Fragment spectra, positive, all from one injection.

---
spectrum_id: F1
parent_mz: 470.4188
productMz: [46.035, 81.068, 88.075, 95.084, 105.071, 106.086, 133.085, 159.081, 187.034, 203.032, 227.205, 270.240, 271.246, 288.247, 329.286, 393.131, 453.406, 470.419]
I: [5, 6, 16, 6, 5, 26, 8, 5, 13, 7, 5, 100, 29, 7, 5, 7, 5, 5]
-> Composition C28H56NO4+; not identified further. A better scan would help confirm this. RT 26.0 min.

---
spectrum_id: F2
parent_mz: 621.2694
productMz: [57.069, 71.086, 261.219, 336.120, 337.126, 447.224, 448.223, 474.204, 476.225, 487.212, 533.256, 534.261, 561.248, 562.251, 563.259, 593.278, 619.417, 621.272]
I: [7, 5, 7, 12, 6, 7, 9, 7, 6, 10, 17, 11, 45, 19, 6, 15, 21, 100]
ann: [null, "C5H11+", "C16H27N3+•", "C18H16N4O3+•", null, null, "C26H30N3O4+", null, "C35H28N2+•", null, "C33H33N4O3+ (loss of C3H4O3)", null, "C34H33N4O4+ (loss of C2H4O2)", null, null, "C35H37N4O5+ (loss of CO)", null, "C36H37N4O6+ precursor"]
-> Likely formula C36H36N4O6 ([M+H]+, ion C36H37N4O6+). Likely class: Tetrapyrroles and derivatives. A better scan would help confirm this. Estimated probability 0.72. RT 25.6 min.

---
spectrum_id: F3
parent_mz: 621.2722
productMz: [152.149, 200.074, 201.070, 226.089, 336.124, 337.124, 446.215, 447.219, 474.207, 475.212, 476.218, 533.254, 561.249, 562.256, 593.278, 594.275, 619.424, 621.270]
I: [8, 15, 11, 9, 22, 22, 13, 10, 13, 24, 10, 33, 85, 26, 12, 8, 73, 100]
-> Precursor loses CO to 593.278. RT 26.0 min.

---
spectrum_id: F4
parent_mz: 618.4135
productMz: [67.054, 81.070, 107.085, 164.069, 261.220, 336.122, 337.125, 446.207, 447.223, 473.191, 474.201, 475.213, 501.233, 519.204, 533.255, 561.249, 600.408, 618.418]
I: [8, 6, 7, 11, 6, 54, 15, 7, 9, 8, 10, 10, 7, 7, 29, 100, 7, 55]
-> Small ions: 107.085 C8H11+, 81.070 C6H9+, 67.054 C5H7+. RT 25.8 min.

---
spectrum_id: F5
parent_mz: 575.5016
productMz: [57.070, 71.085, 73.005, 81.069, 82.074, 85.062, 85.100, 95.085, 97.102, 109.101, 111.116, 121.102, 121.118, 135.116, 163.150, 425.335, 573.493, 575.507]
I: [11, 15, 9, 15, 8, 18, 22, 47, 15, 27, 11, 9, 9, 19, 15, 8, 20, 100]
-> Small ions: 135.116 C10H15+, 111.116 C8H15+, 109.101 C8H13+, 95.085 C7H11+, 81.069 C6H9+, 71.085 C5H11+, 57.070 C4H9+. RT 26.0 min.

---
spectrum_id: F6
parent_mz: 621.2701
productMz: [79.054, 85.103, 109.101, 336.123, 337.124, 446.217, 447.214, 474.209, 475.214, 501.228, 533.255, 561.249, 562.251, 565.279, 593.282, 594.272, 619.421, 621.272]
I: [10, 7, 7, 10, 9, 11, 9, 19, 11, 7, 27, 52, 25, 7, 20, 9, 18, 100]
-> Precursor loses C2H4O2 to 561.249, C6H10O4 to 475.214. Small ions: 109.101 C8H13+, 79.054 C6H7+. RT 25.6 min.

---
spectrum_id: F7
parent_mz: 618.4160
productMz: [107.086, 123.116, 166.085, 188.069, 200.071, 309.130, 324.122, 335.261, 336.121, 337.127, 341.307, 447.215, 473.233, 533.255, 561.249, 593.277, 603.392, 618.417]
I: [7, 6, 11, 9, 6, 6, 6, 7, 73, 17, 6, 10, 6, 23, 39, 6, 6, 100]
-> Small ions: 123.116 C9H15+, 107.086 C8H11+. RT 25.6 min.

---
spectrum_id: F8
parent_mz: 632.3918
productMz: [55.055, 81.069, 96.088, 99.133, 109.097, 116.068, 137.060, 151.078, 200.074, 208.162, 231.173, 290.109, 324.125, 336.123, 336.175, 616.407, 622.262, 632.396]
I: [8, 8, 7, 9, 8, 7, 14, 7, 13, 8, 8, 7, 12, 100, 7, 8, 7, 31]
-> Small ions: 81.069 C6H9+, 55.055 C4H7+. RT 25.6 min.

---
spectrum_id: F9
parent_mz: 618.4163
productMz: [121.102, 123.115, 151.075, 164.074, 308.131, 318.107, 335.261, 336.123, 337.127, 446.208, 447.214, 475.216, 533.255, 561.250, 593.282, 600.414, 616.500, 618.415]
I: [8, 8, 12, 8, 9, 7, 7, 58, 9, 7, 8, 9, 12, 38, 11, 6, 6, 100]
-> Small ions: 121.102 C9H13+. RT 25.6 min.

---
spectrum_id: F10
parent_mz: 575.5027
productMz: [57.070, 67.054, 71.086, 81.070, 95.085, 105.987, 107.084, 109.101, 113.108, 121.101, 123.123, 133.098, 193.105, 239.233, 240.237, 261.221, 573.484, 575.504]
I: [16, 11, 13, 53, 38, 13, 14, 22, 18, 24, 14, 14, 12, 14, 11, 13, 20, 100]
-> Best ion formula, uncertain: C37H67O4+. A better scan would help confirm this. RT 26.0 min.

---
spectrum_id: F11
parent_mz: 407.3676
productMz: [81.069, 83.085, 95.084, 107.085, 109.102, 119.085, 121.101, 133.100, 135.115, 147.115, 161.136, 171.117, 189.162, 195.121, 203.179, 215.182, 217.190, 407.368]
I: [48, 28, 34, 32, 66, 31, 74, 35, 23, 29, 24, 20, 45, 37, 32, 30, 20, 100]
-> Composition C30H47+; not identified further. A better scan would help confirm this. RT 25.6 min.

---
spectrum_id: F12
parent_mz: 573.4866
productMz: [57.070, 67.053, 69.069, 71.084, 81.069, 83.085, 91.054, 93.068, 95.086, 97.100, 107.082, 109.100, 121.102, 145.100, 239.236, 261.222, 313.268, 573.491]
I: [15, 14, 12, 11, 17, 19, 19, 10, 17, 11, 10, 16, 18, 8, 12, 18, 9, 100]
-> Composition C37H65O4+; not identified further. RT 25.7 min.

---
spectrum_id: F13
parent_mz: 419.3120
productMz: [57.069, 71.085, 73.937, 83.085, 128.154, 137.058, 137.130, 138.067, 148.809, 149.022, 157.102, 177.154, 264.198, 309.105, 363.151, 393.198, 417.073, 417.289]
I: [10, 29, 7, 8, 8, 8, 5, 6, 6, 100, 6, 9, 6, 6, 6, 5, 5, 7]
ann: ["C4H9+", "C5H11+", null, "C6H11+", null, "C6H10NaO2+", null, null, null, "C6H6NaO3+", null, null, null, null, null, null, null, null]
-> Best ion formula, uncertain: C24H44NaO4+. Estimated probability 0.59. RT 25.8 min.

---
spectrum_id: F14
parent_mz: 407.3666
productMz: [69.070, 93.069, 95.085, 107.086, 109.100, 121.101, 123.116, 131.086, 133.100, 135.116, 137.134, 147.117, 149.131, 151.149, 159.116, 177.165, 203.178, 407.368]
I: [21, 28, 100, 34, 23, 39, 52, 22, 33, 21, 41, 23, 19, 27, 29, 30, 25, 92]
ann: ["C5H9+", null, "C7H11+", "C8H11+", null, "C9H13+", "C9H15+", "C10H11+", "C10H13+", "C10H15+", null, "C11H15+", null, "C11H19+", null, null, "C15H23+", "C30H47+ precursor"]
-> Best ion formula, uncertain: C30H47+. Estimated probability 0.81. RT 25.6 min.

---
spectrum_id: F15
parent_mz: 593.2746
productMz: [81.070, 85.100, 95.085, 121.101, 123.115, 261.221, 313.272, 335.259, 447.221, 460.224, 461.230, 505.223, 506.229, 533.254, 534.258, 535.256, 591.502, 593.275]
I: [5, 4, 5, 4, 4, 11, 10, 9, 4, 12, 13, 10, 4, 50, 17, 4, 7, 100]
ann: ["C6H9+", "C6H13+", "C7H11+", "C9H13+", null, null, null, null, null, null, null, "C31H29N4O3+ (loss of C4H8O2)", null, "C33H33N4O3+ (loss of C2H4O2)", null, null, null, "C35H37N4O5+ precursor"]
-> Best ion formula, uncertain: C35H37N4O5+. Likely class: Tetrapyrroles and derivatives. Estimated probability 0.59. RT 25.8 min.

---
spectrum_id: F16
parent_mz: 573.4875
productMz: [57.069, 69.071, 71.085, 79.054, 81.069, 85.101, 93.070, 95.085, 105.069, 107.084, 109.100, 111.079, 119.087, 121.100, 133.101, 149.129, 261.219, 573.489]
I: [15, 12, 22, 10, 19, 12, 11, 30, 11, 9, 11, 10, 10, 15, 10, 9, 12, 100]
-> Best ion formula, uncertain: C37H65O4+. RT 25.7 min.

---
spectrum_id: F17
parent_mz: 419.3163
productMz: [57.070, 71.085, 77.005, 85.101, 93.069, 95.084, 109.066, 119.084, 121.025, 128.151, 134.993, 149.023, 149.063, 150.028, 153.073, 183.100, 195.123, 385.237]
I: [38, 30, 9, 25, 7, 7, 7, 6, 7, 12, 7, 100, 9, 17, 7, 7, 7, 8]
ann: ["C4H9+", "C5H11+", null, "C6H13+", "C7H9+", null, null, null, null, null, null, "C8H5O3+", null, null, null, "C10H15O3+", null, null]
-> Likely formula C26H42O4 ([M+H]+, ion C26H43O4+). Likely class: Benzene and substituted derivatives. A better scan would help confirm this. Estimated probability 0.83. RT 26.0 min.
Structure candidates for C26H42O4 [M+H]+, most likely first: Diisononyl phthalate, CC(C)CCCCCCOC(=O)c1ccccc1C(=O)OCCCCCCC(C)C 24%; Octyl decyl phthalate, CCCCCCCCCCOC(=O)c1ccccc1C(=O)OCCCCCCCC 3%; something else 73%

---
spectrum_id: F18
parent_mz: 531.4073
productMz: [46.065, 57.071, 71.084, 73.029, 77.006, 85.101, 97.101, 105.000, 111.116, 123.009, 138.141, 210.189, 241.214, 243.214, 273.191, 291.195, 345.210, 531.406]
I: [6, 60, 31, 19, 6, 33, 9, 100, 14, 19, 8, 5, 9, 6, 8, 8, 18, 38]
ann: [null, "C4H9+", null, "C3H5O2+", "C2H5OS+", "C6H13+", "C7H13+", "C3H5O2S+", "C8H15+", null, null, null, null, "C15H31S+", null, "C18H27O3+", "C18H33O4S+", "C30H59O5S+ precursor"]
-> [M+H]+ of C30H58O5S; probably CCCCCCCCCCCCOC(=O)CCSCCC(=O)OCCCCCCC(O)CCCCC or a near isomer. Likely class: Carboxylic acids and derivatives. Estimated probability 0.83. RT 26.0 min.
Structure candidates for C30H58O5S [M+H]+, most likely first: Didodecyl 3,3'-sulphinylbispropionate, CCCCCCCCCCCCOC(=O)CC[S+]([O-])CCC(=O)OCCCCCCCCCCCC 30%; CCCCCCCCCCCCOC(=O)CCSCCC(=O)OCCCCCCC(O)CCCCC 5%; CCCCCCCCCCCCOC(=O)CCSCC(O)C(=O)OCCCCCCCCCCCC 4%; CC(C)CCCCCCCCCOC(=O)CC[S+]([O-])CCC(=O)OCCCCCCCCCC(C)C (in silico) 3%; CCCCCCCCCCCCOC(=O)CCSCCC(=O)OCCCCCCCCCCCCO (in silico) 3%; something else 55%

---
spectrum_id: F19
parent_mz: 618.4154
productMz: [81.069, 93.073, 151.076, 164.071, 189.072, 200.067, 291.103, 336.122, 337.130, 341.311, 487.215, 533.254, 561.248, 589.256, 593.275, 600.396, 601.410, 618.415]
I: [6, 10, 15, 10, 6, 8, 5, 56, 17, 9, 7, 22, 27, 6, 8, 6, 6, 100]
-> Small ions: 81.069 C6H9+. RT 25.6 min.

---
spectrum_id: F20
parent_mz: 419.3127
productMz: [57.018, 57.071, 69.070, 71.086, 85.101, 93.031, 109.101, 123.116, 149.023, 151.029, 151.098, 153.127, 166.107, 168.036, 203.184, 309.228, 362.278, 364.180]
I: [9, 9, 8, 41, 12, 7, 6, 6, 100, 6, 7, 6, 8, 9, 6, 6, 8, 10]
ann: [null, "C4H9+", "C5H9+", "C5H11+", "C6H13+", null, "C8H13+", "C9H15+", "C8H5O3+", null, null, "C10H17O+", null, null, null, null, null, null]
-> Likely formula C26H42O4 ([M+H]+, ion C26H43O4+). Likely class: Benzene and substituted derivatives. A better scan would help confirm this. Estimated probability 0.84. RT 26.0 min.
Structure candidates for C26H42O4 [M+H]+, most likely first: Diisononyl phthalate, CC(C)CCCCCCOC(=O)c1ccccc1C(=O)OCCCCCCC(C)C 24%; Octyl decyl phthalate, CCCCCCCCCCOC(=O)c1ccccc1C(=O)OCCCCCCCC 3%; something else 73%

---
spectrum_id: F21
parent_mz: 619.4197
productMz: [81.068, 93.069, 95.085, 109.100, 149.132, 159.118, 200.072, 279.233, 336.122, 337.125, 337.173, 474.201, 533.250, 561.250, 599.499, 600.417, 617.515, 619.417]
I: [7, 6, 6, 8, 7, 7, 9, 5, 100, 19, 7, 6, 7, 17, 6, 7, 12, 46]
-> Small ions: 149.132 C11H17+, 95.085 C7H11+, 93.069 C7H9+. RT 26.0 min.

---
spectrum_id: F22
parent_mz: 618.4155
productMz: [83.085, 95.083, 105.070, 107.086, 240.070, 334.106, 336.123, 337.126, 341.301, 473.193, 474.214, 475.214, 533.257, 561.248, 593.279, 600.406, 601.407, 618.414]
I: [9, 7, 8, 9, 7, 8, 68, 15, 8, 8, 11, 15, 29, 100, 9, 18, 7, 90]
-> Precursor loses H2O to 600.406. Small ions: 105.070 C8H9+, 83.085 C6H11+. RT 25.8 min.

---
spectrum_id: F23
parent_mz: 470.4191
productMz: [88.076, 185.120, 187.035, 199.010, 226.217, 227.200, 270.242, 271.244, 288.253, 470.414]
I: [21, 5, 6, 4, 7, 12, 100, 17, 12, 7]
ann: ["C4H10NO+", null, null, null, "C14H28NO+", "C14H27O2+", "C16H32NO2+", null, "C16H34NO3+", "C28H56NO4+ precursor"]
-> Tentatively 2-[dodecanoyl(2-hydroxyethyl)amino]ethyl dodecanoate, CCCCCCCCCCCC(=O)OCCN(CCO)C(=O)CCCCCCCCCCC or a related isomer (C28H55NO4, [M+H]+). Likely class: Fatty Acyls. Estimated probability 0.64. RT 26.0 min.
Structure candidates for C28H55NO4 [M+H]+, most likely first: 2-[dodecanoyl(2-hydroxyethyl)amino]ethyl dodecanoate, CCCCCCCCCCCC(=O)OCCN(CCO)C(=O)CCCCCCCCCCC 64%; something else 36%

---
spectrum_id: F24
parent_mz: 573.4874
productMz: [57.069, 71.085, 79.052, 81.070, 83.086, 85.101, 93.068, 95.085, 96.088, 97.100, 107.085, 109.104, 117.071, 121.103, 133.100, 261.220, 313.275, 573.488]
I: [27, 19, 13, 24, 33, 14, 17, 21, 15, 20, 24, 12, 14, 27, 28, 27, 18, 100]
ann: ["C4H9+", "C5H11+", null, "C6H9+", "C6H11+", "C6H13+", null, "C7H11+", null, "C7H13+", "C8H11+", null, null, null, "C10H13+", "C18H29O+", "C19H37O3+", "C37H65O4+ precursor"]
-> Best ion formula, uncertain: C37H65O4+. Estimated probability 0.59. RT 25.8 min.

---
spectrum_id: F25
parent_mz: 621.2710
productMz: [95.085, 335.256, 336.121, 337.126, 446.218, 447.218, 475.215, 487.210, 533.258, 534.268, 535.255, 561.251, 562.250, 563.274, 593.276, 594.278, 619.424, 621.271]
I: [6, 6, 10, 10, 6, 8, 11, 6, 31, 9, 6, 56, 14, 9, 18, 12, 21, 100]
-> Precursor loses CO to 593.276, C2H4O2 to 561.251, C6H10O4 to 475.215. Small ions: 95.085 C7H11+. RT 25.6 min.

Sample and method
Organism: Nepenthes x ventrata
Instrument: Bruker Daltonics maXis series
Study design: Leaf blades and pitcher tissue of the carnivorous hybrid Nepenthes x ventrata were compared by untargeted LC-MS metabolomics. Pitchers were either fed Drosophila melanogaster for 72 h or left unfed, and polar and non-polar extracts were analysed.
Treatment: untreated (no prey)
Time: 72 h
Extract: polar (methanol buffer)
Material: pitcher tissue
Method: concentrated injection, positive mode
Data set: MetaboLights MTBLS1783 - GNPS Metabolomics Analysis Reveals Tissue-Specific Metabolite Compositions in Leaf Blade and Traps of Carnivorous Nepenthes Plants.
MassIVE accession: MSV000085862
